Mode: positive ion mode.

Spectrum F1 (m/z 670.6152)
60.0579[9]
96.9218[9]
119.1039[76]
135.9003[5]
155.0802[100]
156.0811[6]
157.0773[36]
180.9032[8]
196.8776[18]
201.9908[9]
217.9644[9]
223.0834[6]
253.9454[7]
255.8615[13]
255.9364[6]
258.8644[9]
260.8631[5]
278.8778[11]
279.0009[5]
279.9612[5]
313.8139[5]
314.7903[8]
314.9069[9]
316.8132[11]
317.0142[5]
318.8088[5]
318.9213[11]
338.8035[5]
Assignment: Likely inorganic or metal-containing ion. Observed at 0.2 min.

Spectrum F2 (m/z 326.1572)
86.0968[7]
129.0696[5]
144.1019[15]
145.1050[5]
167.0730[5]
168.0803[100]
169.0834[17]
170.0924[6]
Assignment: Formula candidates: C20H24NOS+ (score 0.55, explains 49%); C14H25NNaO6+ (score 0.17, explains 75%). Assuming C20H24NOS+: fragments: 168.0803 C12H10N+, 129.0696 C10H9+, 86.0968 C5H12N+. Observed at 4.2 min.

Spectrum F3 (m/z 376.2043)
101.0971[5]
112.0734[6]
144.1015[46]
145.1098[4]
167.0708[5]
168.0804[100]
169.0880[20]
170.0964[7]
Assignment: Formula candidates: C22H31ClNO2+ (score 0.18, explains 86%). Fragments with one fitting formula: 170.0964 C12H12N+, 144.1015 C7H14NO2+. Observed at 4.7 min.

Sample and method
Sample origin: Homo sapiens
MS platform: maXis
Preparation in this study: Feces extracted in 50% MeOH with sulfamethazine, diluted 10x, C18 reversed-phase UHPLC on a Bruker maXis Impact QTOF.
Sample: treatment: with buffer; extract: 50% methanol; method: C18 RP-UHPLC, Bruker maXis Impact; clinical group: HIV infection with opioid and methamphetamine addiction; material: feces
Project: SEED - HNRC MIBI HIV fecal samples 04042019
Tags: CMI, SEED, HIV, fecal, Human
